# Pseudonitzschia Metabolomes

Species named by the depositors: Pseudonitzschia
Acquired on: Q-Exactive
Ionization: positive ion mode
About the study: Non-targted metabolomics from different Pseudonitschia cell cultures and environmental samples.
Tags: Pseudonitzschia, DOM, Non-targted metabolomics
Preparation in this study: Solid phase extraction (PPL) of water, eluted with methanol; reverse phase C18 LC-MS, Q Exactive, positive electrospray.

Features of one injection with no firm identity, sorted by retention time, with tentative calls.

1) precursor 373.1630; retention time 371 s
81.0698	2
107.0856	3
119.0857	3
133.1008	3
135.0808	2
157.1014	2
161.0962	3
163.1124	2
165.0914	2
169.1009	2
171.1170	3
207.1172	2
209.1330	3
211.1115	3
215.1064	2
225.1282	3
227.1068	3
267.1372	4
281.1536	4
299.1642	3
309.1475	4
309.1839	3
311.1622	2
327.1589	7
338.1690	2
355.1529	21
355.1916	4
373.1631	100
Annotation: Fragments with one fitting formula: 171.1170 C13H15+, 169.1009 C13H13+, 165.0914 C10H13O2+, 163.1124 C11H15O+, 157.1014 C12H13+, 135.0808 C9H11O+, 133.1008 C10H13+, 119.0857 C9H11+, 107.0856 C8H11+, 81.0698 C6H9+.

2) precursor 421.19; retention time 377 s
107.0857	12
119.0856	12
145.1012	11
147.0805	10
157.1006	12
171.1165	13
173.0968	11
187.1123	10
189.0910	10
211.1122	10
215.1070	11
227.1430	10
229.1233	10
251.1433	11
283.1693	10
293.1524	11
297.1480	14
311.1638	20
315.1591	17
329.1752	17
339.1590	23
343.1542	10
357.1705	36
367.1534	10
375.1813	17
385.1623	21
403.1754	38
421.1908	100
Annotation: Fragments with one fitting formula: 171.1165 C13H15+, 145.1012 C11H13+, 119.0856 C9H11+, 107.0857 C8H11+.

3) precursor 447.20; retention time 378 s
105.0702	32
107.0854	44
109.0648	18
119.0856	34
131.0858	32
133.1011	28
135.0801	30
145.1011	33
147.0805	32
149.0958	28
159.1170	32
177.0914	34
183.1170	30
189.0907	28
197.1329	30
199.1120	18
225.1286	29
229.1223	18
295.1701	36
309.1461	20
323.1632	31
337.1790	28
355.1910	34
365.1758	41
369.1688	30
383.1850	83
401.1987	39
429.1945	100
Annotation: Fragments with one fitting formula: 159.1170 C12H15+, 149.0958 C10H13O+, 145.1011 C11H13+, 133.1011 C10H13+, 131.0858 C10H11+, 119.0856 C9H11+, 109.0648 C7H9O+, 107.0854 C8H11+, 105.0702 C8H9+.

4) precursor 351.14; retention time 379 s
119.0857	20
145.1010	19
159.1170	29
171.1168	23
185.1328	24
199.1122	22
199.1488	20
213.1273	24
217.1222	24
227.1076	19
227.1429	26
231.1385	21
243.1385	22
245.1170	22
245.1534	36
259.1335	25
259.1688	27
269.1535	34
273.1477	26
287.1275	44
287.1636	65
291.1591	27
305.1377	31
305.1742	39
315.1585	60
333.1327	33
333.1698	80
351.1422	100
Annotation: Reads as calcium adduct ion (CaC16H27N2O2S+).

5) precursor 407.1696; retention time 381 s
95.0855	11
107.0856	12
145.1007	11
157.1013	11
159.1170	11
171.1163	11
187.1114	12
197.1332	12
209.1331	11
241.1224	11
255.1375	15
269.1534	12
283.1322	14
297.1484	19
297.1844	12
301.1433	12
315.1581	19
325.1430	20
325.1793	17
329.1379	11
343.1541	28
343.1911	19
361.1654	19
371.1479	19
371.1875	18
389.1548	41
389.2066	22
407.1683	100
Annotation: Fragments with one fitting formula: 171.1163 C13H15+, 159.1170 C12H15+, 157.1013 C12H13+, 107.0856 C8H11+, 95.0855 C7H11+.

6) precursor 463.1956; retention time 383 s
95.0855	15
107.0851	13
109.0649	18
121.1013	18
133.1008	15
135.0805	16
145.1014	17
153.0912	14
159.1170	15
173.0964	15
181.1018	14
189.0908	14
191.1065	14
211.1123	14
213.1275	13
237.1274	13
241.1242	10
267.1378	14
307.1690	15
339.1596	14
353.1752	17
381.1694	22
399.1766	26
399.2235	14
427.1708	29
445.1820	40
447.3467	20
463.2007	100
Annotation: Fragments with one fitting formula: 159.1170 C12H15+, 153.0912 C9H13O2+, 145.1014 C11H13+, 135.0805 C9H11O+, 133.1008 C10H13+, 121.1013 C9H13+, 109.0649 C7H9O+, 107.0851 C8H11+, 95.0855 C7H11+.

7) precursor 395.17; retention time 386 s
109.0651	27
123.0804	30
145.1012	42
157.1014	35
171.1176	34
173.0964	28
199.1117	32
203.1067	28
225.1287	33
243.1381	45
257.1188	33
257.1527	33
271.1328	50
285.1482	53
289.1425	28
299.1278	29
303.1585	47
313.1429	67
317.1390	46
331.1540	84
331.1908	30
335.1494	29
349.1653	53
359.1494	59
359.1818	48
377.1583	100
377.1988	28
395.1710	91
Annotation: Fragments with one fitting formula: 157.1014 C12H13+, 145.1012 C11H13+, 123.0804 C8H11O+, 109.0651 C7H9O+.

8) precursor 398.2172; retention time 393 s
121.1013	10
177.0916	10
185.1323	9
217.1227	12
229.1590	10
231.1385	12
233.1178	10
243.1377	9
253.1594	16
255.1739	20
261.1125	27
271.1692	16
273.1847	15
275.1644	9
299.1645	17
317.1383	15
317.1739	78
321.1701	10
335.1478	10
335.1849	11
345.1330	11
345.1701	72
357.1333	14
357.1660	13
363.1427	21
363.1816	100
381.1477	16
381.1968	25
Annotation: Fragments with one fitting formula: 121.1013 C9H13+.

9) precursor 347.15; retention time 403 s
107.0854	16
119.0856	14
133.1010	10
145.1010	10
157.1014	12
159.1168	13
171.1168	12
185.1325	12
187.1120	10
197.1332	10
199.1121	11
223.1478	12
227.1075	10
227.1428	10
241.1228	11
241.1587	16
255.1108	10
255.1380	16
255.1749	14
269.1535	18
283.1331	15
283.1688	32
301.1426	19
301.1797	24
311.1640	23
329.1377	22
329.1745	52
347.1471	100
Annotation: Fragments with one fitting formula: 171.1168 C13H15+, 159.1168 C12H15+, 157.1014 C12H13+, 145.1010 C11H13+, 133.1010 C10H13+, 119.0856 C9H11+, 107.0854 C8H11+.

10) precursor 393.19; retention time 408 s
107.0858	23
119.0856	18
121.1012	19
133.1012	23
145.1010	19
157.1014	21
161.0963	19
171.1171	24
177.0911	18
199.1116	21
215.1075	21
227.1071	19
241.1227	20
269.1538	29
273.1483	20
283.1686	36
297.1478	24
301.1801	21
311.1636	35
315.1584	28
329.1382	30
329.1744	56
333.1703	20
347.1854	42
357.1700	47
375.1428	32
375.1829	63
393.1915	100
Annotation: Fragments with one fitting formula: 171.1171 C13H15+, 157.1014 C12H13+, 145.1010 C11H13+, 133.1012 C10H13+, 121.1012 C9H13+, 119.0856 C9H11+, 107.0858 C8H11+.

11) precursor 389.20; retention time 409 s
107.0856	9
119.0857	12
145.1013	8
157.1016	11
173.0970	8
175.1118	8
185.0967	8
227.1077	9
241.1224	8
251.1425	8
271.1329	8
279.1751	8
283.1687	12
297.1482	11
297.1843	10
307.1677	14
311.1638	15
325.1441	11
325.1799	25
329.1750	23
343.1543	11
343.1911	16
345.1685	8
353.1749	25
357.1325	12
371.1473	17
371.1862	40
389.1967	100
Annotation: Fragments with one fitting formula: 157.1016 C12H13+, 145.1013 C11H13+, 119.0857 C9H11+, 107.0856 C8H11+.

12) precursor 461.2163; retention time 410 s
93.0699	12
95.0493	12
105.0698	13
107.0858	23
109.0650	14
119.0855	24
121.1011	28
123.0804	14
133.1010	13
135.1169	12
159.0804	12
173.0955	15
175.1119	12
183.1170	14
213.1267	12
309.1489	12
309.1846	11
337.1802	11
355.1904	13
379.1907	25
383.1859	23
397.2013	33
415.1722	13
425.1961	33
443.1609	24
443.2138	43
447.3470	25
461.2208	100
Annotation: Fragments with one fitting formula: 135.1169 C10H15+, 133.1010 C10H13+, 123.0804 C8H11O+, 121.1011 C9H13+, 119.0855 C9H11+, 109.0650 C7H9O+, 107.0858 C8H11+, 105.0698 C8H9+, 95.0493 C6H7O+, 93.0699 C7H9+.

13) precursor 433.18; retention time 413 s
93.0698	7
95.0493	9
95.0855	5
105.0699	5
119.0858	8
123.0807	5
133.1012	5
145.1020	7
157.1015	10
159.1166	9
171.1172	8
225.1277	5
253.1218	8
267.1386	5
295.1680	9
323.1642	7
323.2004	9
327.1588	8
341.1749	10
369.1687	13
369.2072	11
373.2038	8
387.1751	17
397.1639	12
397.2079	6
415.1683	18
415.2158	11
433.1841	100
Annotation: Fragments with one fitting formula: 171.1172 C13H15+, 159.1166 C12H15+, 157.1015 C12H13+, 133.1012 C10H13+, 123.0807 C8H11O+, 119.0858 C9H11+, 105.0699 C8H9+, 95.0855 C7H11+, 95.0493 C6H7O+, 93.0698 C7H9+.

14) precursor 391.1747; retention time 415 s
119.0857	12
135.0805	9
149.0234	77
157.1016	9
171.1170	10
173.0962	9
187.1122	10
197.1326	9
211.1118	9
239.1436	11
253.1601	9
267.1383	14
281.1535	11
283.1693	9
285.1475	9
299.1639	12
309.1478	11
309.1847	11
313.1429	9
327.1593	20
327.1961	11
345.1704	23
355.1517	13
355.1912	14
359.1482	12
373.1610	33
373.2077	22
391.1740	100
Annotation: Fragments with one fitting formula: 171.1170 C13H15+, 157.1016 C12H13+, 135.0805 C9H11O+, 119.0857 C9H11+.

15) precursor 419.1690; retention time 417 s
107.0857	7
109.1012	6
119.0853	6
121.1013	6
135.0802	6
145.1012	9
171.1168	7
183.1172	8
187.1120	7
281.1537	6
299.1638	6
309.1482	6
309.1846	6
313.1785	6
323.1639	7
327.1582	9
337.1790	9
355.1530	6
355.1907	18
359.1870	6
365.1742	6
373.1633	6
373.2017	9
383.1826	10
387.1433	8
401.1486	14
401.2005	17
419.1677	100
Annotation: Fragments with one fitting formula: 171.1168 C13H15+, 145.1012 C11H13+, 135.0802 C9H11O+, 121.1013 C9H13+, 119.0853 C9H11+, 109.1012 C8H13+, 107.0857 C8H11+.
